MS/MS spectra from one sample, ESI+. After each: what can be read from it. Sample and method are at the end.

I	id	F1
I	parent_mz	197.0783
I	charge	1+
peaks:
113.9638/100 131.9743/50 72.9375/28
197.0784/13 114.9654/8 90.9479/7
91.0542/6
Reads as inorganic or metal-containing ion. Confidence 0.80. It comes off at 2.7 min.

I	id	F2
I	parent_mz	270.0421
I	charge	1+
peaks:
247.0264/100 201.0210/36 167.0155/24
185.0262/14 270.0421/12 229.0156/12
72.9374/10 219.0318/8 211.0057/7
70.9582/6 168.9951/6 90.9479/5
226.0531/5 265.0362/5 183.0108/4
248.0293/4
Probably not a sample metabolite as such: iron adduct ion, FeC10H16NO4+. Confidence 0.66. It comes off at 2.7 min.

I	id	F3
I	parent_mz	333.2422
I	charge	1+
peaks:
149.0601/100(C9H9O2+) 297.1127/69 123.0443/57(C7H7O2+)
279.1027/49 187.0762/30 205.0864/23(C12H13O3+)
145.0649/20(C10H9O+) 333.2449/18(precursor) 179.0699/8(C10H11O3+)
315.2326/8(C21H31O2+ loss of H2O) 223.0707/6 133.1019/6(C10H13+)
169.0669/6 315.1980/6 173.1304/6
119.0850/6(C9H11+) 124.9850/5
C21H33O3+; most likely C21H32O3 as [M+H]+. No structure assigned. Confidence 0.71. It comes off at 2.7 min.
Candidates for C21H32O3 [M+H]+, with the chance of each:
- 17alpha-hydroxypregnenolone, CC(=O)C1(O)CCC2C3CC=C4CC(O)CCC4(C)C3CCC21C (43%)
- something else (57%)

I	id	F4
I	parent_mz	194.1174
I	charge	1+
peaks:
194.1176/100(precursor) 135.0441/60(C8H7O2+ loss of C3H9N) 58.0656/15(C3H8N+)
111.9684/10 123.0915/6 71.9521/5
129.9793/3 130.9886/3 107.0492/3(C7H7O+ loss of C4H9NO)
112.9784/3 136.0471/2
Tentatively (4-carboxyphenyl)methyl-trimethylazanium, C[N+](C)(C)Cc1ccc(C(=O)O)cc1 or a related isomer (C11H16NO2, [M]+). Confidence 0.52. It comes off at 2.7 min.
Candidates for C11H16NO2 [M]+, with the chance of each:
- (4-carboxyphenyl)methyl-trimethylazanium, C[N+](C)(C)Cc1ccc(C(=O)O)cc1 (47%)
- (3-carboxyphenyl)methyl-trimethylazanium, C[N+](C)(C)Cc1cccc(C(=O)O)c1 (6%)
- something else (47%)

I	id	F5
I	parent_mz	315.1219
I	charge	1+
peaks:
149.0600/100(C9H9O2+) 297.1116/100(C18H17O4+ loss of H2O) 279.1015/90(C18H15O3+ loss of 2 H2O)
205.0863/65(C12H13O3+) 123.0440/57(C7H7O2+) 187.0758/45(C12H11O2+)
145.0649/35(C10H9O+) 161.0600/9(C10H9O2+) 251.1074/7(C17H15O2+ loss of CH2O2 + H2O)
179.0707/7(C10H11O3+) 227.1067/6(C15H15O2+ loss of C3H4O3) 297.1408/6
298.1164/6 209.0972/6(C15H13O+) 159.0800/5(C11H11O+)
237.0918/5(C16H13O2+ loss of C2H6O3) 255.1007/5(C16H15O3+ loss of C2H4O2) 280.1046/5
233.0963/5(C17H13O+ loss of CH6O4) 279.1319/5 211.1485/4
81.0703/4
Tentatively 5-Hydroxyenterolactone, O=C1OCC(Cc2cccc(O)c2)C1Cc1cc(O)cc(O)c1 or a related isomer (C18H18O5, [M+H]+). Confidence 0.51. It comes off at 2.7 min.
Candidates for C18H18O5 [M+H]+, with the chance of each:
- 4-Hydroxyenterolactone, O=C1OCC(Cc2cccc(O)c2)C1Cc1ccc(O)c(O)c1 (14%)
- 4'-Hydroxyenterolactone, O=C1OCC(Cc2ccc(O)c(O)c2)C1Cc1cccc(O)c1 (11%)
- 5-Hydroxyenterolactone, O=C1OCC(Cc2cccc(O)c2)C1Cc1cc(O)cc(O)c1 (5%)
- 2'-Hydroxyenterolactone, O=C1OCC(Cc2cccc(O)c2O)C1Cc1cccc(O)c1 (5%)
- 2-Hydroxyenterolactone, O=C1OCC(Cc2cccc(O)c2)C1Cc1cccc(O)c1O (4%)
- something else (61%)

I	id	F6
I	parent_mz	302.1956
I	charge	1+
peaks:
302.1956/100(precursor) 112.0757/52(C6H10NO+) 140.0704/47(C7H10NO2+)
266.1761/26(C15H24NO3+ loss of 2 H2O) 101.0600/10(C5H9O2+) 123.0443/9(C7H7O2+)
86.0966/7(C5H12N+) 84.0809/6(C5H10N+) 121.1011/6(C9H13+)
100.0756/6(C5H10NO+) 256.8839/5 149.0603/4(C9H9O2+)
135.8801/4 59.9657/4 165.8986/4
58.0878/4
Ion formula probably C15H28NO5+. Confidence 0.72. It comes off at 2.6 min.

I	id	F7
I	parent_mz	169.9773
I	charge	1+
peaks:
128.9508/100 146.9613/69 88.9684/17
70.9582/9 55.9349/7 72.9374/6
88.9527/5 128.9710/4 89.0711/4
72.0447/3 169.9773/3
Reads as inorganic or metal-containing ion. Confidence 0.80. It comes off at 2.7 min.

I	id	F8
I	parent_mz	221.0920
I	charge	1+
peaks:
221.0928/100(precursor) 161.0712/37(C9H9N2O+ loss of C2H4O2) 90.9766/16
156.9699/6 161.0600/5(C10H9O2+ loss of CH4N2O) 175.1123/4
87.0771/4
Ion formula probably C11H13N2O3+. Confidence 0.68. It comes off at 2.6 min.

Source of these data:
Organism: Rattus norvegicus
Mass spectrometer: Q Exactive
Preparation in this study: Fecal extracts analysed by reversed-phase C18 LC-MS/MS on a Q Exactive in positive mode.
Sample metadata: setting: chronic disruption of rhythms; material: feces; treatment: control diet
Study: ONR Primary - Rat - fecal
